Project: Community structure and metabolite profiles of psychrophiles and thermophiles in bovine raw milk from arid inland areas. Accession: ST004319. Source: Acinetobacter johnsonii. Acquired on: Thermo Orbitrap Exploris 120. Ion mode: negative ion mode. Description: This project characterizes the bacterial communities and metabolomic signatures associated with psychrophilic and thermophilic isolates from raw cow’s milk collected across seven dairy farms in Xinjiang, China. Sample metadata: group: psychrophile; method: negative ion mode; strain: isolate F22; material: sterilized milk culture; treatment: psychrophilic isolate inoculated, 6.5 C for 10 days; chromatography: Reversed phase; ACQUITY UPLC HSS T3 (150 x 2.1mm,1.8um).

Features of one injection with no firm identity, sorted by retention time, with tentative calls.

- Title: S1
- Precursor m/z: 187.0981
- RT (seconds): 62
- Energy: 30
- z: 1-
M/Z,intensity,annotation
125.062,971,C7H9O2- (C2H6O2 lost)
125.097,1000,C8H13O- (CH2O3 lost)
132.057,546,
187.100,620,precursor
Likely formula C9H16O4 ([M-H]-, ion C9H15O4-). The spectrum may be mixed.
Possible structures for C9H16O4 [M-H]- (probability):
- Azelaic acid, O=C(O)CCCCCCCC(=O)O 34%
- not listed 66%

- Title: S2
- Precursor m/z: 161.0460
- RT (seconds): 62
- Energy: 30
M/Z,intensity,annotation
59.014,529,C2H3O2-
73.030,1000,C3H5O2- (C3H4O3 lost)
85.914,135,
116.987,164,
132.982,391,
161.046,250,precursor
Likely formula C6H10O5 ([M-H]-, ion C6H9O5-).
Possible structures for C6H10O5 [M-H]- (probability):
- 2,3,5-trihydroxy-6-methyloxan-4-one, CC1OC(O)C(O)C(=O)C1O (in silico) 7%
- 2,3,4-trihydroxy-5-oxohexanal, CC(=O)C(O)C(O)C(O)C=O (in silico) 3%
- not listed 90%

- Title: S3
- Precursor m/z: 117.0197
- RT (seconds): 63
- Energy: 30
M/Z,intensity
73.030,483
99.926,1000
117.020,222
Likely formula C4H6O4 ([M-H]-, ion C4H5O4-). The spectrum may be mixed.

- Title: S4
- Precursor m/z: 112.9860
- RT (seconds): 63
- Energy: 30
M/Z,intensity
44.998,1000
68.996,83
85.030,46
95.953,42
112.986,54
Composition C2F3O2-; not identified further. Much of the strong signal is not assigned to this ion.

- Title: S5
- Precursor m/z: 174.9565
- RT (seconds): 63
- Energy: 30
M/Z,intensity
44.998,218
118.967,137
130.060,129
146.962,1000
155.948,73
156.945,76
Likely inorganic or metal-containing ion. A better scan would help confirm this.

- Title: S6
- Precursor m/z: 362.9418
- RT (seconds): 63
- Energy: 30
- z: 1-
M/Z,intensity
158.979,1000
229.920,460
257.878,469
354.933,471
Likely inorganic or metal-containing ion.

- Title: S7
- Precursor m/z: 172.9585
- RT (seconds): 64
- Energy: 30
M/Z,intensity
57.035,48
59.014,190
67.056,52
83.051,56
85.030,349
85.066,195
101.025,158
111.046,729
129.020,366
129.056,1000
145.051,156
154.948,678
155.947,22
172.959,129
Mass differences fit H2O to 154.948. No confident formula. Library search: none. The spectrum may be mixed.

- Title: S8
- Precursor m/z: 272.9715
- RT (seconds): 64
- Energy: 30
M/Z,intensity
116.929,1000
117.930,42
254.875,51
Likely inorganic or metal-containing ion. The spectrum may be mixed.

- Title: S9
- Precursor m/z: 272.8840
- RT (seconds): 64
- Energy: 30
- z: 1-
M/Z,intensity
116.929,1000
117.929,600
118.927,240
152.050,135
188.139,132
Likely inorganic or metal-containing ion.

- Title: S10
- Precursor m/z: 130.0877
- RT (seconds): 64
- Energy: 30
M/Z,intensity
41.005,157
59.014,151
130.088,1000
Composition C6H12NO2-; not identified further. A better scan would help confirm this.

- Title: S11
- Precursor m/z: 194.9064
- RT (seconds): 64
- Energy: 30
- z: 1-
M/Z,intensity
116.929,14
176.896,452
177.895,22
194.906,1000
Likely inorganic or metal-containing ion.

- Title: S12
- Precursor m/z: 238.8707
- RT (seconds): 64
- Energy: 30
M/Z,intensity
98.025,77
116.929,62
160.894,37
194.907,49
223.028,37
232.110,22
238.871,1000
Likely inorganic or metal-containing ion.

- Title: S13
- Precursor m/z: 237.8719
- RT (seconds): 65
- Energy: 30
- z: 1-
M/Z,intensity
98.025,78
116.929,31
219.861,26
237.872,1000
Likely inorganic or metal-containing ion. A better scan would help confirm this.

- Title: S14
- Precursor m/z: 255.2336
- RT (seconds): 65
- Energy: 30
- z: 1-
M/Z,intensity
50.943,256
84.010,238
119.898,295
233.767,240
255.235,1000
Composition C16H31O2-; not identified further. Much of the strong signal is not assigned to this ion.

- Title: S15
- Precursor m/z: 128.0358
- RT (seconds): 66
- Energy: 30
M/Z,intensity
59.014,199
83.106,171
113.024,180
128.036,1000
Likely formula C5H7NO3 ([M-H]-, ion C5H6NO3-).

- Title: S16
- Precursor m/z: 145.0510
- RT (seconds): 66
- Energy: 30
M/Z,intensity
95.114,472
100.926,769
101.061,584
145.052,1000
Composition C6H9O4-; not identified further.

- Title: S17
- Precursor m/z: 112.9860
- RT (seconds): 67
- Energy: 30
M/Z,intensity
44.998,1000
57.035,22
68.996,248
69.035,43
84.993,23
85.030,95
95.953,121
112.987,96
Composition C2F3O2-; not identified further. Much of the strong signal is not assigned to this ion.

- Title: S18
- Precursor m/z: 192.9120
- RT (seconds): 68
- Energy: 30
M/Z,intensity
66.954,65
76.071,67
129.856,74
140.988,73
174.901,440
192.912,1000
Likely inorganic or metal-containing ion.

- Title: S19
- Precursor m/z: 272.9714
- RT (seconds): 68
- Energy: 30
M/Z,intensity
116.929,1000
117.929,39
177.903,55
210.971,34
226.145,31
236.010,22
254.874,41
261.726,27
Likely inorganic or metal-containing ion. The spectrum may be mixed.

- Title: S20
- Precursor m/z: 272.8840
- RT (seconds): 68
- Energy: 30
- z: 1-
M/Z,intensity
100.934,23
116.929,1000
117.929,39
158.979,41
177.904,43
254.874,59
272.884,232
Likely inorganic or metal-containing ion.

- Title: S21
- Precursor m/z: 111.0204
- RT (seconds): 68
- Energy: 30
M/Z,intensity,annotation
41.999,267,CNO- (C3H3NO lost)
63.941,120,
63.964,103,
111.020,1000,precursor
Likely formula C4H4N2O2 ([M-H]-, ion C4H3N2O2-).
Possible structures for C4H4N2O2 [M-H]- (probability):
- Uracil, O=c1cc[nH]c(=O)[nH]1 43%
- 4-methylidenepyrazolidine-3,5-dione, C=C1C(=O)NNC1=O 6%
- not listed 51%

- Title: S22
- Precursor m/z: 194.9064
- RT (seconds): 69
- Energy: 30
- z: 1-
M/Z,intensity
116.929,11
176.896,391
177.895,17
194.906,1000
Likely inorganic or metal-containing ion.

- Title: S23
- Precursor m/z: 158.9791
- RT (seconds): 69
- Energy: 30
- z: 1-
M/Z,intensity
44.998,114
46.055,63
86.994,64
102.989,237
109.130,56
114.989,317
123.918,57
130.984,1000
Reads as magnesium adduct ion (MgC3H3O6-).

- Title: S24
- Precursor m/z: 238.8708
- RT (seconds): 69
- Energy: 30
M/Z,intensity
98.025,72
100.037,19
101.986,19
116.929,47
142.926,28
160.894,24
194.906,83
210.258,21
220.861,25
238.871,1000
Likely inorganic or metal-containing ion.

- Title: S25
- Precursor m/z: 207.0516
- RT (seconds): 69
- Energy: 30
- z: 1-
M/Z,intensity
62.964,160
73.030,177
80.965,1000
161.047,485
Composition C7H11O7-; not identified further. Much of the strong signal is not assigned to this ion.
